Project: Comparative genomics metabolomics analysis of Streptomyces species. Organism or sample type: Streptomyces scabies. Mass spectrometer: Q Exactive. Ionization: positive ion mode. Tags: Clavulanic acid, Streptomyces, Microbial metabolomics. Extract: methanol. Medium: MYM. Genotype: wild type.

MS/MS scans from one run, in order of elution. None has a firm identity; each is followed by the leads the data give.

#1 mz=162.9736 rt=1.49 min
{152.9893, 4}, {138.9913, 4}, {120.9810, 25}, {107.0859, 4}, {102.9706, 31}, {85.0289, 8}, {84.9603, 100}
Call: Reads as calcium adduct ion (CaC3H7O3S+).

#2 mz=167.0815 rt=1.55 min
{159.0065, 13}, {151.0865, 31}, {151.0742, 11}, {151.0585, 7}, {150.9514, 32}, {146.9612, 10}, {145.9978, 8}, {145.9660, 7}, {141.1019, 14}, {141.0652, 13} "C6H9N2O2+", {141.0406, 11}, {138.9509, 14}, {128.9507, 11}, {127.0588, 13}, {126.0297, 7}, {125.0709, 10} "C6H9N2O+", {123.0804, 12}, {123.0441, 8} "C7H7O2+", {120.9404, 8}, {111.0442, 8} "C6H7O2+", {110.0601, 7} "C6H8NO+", {109.0650, 15} "C7H9O+", {109.0285, 7} "C6H5O2+", {108.9587, 16}, {99.0557, 41} "C4H7N2O+", {98.0606, 38} "C5H8NO+", {95.0859, 10} "C7H11+", {95.0494, 7} "C6H7O+", {90.9484, 20}, {84.0451, 20} "C4H6NO+", {81.0703, 10} "C6H9+", {81.0340, 8} "C5H5O+", {79.0219, 14}, {72.9378, 17}, {72.0451, 12} "C3H6NO+", {70.0659, 100} "C4H8N+"
Call: Ion C8H11N2O2+, likely [M+H]+ of C8H10N2O2; structure open. A better scan would help confirm this.

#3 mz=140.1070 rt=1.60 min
{140.1069, 66} "precursor", {123.0806, 37} "C8H11O+", {122.0964, 5} "C8H12N+", {122.0602, 37}, {122.0434, 31}, {116.9722, 9}, {116.9661, 7}, {114.0892, 5}, {112.0759, 4} "C6H10NO+", {98.0968, 12} "C6H12N+", {98.0604, 13} "C5H8NO+", {97.1016, 15} "C7H13+", {96.0641, 6}, {95.0860, 100} "C7H11+", {95.0497, 3}, {94.0656, 7} "C6H8N+", {94.0483, 6}, {93.0704, 5} "C7H9+", {84.0449, 9} "C4H6NO+", {81.0704, 15} "C6H9+", {81.0341, 11} "C5H5O+", {74.0970, 47} "C4H12N+", {72.0814, 16} "C4H10N+"
Call: Ion C8H14NO+, likely [M+H]+ of C8H13NO; structure open.

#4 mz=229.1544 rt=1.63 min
{229.1542, 100} "precursor", {212.1026, 5}, {211.1114, 2}, {211.0714, 4}, {183.0769, 2}, {181.0981, 1}, {170.0928, 1}, {170.0804, 5}, {169.0969, 2} "C8H13N2O2+", {168.9620, 5}, {158.0923, 1}, {153.1018, 1} "C8H13N2O+", {150.9510, 9}, {142.0862, 26} "C7H12NO2+", {138.0548, 1}, {128.0710, 5} "C6H10NO2+", {124.0759, 3} "C7H10NO+", {120.9409, 2}, {120.0443, 3} "C7H6NO+", {116.0706, 4} "C5H10NO2+", {114.0919, 2} "C6H12NO+", {114.0553, 4} "C5H8NO2+", {112.0871, 2}, {112.0754, 2} "C6H10NO+", {100.0759, 3} "C5H10NO+", {98.0604, 2} "C5H8NO+", {97.0288, 1} "C5H5O2+", {96.0448, 3} "C5H6NO+", {86.0967, 3} "C5H12N+", {86.0604, 1} "C4H8NO+", {85.0762, 1}, {84.0813, 5} "C5H10N+", {82.0655, 1}, {81.0702, 1} "C6H9+", {79.0219, 1}, {70.0658, 28} "C4H8N+"
Call: Tentative composition C11H21N2O3+.

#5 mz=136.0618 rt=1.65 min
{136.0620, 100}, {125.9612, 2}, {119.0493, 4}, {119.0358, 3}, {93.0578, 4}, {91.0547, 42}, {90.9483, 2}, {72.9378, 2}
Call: The ion is C5H6N5+.

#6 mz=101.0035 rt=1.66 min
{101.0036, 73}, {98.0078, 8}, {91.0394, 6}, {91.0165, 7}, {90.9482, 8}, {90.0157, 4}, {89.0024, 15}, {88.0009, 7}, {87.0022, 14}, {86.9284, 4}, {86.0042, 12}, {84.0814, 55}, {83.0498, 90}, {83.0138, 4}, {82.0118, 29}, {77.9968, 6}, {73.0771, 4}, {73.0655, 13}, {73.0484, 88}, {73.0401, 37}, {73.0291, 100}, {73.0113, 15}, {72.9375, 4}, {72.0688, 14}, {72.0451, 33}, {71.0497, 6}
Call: Formula: undetermined. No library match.

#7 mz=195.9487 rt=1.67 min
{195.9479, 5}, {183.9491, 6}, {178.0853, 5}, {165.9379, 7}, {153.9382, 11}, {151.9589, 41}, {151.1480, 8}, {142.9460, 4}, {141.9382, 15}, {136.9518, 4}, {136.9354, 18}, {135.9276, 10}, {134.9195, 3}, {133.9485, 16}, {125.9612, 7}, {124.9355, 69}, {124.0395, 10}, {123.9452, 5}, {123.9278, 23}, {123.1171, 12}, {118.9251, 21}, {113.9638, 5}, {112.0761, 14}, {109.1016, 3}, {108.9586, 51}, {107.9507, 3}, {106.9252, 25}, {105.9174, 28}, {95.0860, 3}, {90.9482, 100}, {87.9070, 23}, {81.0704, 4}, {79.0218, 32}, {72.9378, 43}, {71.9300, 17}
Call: Reads as inorganic or metal-containing ion.

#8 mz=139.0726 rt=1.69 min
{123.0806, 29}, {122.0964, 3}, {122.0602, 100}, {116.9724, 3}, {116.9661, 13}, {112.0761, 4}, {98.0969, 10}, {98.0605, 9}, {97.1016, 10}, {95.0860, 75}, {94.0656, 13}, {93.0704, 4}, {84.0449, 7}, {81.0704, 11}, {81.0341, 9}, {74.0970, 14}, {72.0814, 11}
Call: Tentative composition C4H7N6+. The call may need more than this one scan. Some main peaks are unassigned, so the spectrum may be mixed.

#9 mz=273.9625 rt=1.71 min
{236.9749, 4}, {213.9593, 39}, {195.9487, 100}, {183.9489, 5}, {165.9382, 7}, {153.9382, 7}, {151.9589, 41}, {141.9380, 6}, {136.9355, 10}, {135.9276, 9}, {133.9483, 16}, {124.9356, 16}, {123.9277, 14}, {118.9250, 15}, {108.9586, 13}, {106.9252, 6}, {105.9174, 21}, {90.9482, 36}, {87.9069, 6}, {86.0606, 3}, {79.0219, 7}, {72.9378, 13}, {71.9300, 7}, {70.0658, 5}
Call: Reads as inorganic or metal-containing ion.

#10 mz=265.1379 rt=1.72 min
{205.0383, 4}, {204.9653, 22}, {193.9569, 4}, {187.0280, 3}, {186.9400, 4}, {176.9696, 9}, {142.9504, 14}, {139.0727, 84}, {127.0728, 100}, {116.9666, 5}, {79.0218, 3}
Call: Tentatively Nc1nc(N)nc(NCNc2nc(N)nc(N)n2)n1 (C7H12N12, [M+H]+). A better scan would help confirm this.
Candidates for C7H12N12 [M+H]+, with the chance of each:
Nc1nc(N)nc(NCNc2nc(N)nc(N)n2)n1 (59%)
not listed (41%)

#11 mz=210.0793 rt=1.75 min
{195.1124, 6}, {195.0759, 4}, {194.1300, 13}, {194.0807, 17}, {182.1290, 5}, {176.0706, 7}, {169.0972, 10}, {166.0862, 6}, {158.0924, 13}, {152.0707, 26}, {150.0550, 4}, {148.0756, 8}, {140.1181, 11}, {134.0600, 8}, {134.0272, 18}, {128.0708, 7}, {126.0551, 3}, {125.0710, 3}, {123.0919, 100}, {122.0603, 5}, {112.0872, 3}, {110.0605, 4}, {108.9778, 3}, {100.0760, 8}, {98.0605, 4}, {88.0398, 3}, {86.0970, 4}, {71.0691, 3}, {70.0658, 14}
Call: The ion is C7H16NO4S+. A better scan would help confirm this. Some main peaks are unassigned, so the spectrum may be mixed.

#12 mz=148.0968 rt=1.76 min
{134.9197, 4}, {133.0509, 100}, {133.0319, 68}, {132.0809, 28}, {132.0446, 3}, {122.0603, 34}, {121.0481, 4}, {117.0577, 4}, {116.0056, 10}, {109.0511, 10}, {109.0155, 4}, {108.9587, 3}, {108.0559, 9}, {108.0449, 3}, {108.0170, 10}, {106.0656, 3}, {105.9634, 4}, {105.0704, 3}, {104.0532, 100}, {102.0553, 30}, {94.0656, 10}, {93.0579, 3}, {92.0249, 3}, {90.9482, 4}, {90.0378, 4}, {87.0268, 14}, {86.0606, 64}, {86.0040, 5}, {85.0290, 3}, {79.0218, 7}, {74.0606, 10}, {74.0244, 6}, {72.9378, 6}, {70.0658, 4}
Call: The ion is C6H14NO3+. Some main peaks are unassigned, so the spectrum may be mixed.

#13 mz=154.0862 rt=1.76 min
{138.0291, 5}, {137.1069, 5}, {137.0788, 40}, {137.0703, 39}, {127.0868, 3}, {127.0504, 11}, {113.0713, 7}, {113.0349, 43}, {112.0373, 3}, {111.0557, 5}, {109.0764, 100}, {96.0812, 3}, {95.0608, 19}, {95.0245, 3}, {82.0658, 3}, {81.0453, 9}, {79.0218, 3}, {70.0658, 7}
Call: Tentative composition C8H12NO2+. Some main peaks are unassigned, so the spectrum may be mixed.

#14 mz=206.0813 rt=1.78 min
{190.0850, 7}, {177.0215, 21}, {164.0694, 3}, {162.0909, 5} "C10H12NO+", {162.0579, 16}, {149.0595, 4}, {149.0350, 4}, {149.0256, 5}, {148.9555, 3}, {148.0755, 6} "C9H10NO+", {148.0393, 100} "C8H6NO2+", {139.0388, 3}, {135.0111, 3}, {134.0598, 5} "C8H8NO+", {131.0162, 18}, {124.0393, 4}, {120.0805, 4}, {117.0008, 10}, {109.0522, 5}, {105.0005, 5}, {102.0551, 6} "C4H8NO2+", {89.0062, 19}, {88.0221, 7}, {79.0215, 5}
Call: Tentative composition C11H12NO3+.

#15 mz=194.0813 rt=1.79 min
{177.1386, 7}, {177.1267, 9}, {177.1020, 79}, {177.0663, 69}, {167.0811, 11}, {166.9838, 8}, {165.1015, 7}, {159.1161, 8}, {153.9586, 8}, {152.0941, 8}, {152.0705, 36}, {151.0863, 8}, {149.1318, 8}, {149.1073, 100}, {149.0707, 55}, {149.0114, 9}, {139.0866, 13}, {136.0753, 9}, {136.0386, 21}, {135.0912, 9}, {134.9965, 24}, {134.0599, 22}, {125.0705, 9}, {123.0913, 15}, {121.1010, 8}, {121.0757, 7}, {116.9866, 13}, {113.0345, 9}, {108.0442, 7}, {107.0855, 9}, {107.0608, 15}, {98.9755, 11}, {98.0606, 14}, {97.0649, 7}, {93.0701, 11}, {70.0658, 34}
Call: The ion is C10H12NO3+. A better scan would help confirm this. Some main peaks are unassigned, so the spectrum may be mixed.

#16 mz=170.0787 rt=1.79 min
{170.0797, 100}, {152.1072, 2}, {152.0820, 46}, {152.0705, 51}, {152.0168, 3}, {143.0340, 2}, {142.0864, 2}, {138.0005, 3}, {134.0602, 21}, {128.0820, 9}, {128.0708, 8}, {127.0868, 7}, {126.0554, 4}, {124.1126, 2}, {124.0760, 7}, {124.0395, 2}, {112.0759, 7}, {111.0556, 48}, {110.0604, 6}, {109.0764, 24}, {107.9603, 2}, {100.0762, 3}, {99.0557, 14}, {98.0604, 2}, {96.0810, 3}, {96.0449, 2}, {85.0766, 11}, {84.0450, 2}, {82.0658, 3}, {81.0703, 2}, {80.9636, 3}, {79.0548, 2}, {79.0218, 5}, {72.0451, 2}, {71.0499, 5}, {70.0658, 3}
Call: The ion is C4H8N7O+. A better scan would help confirm this.
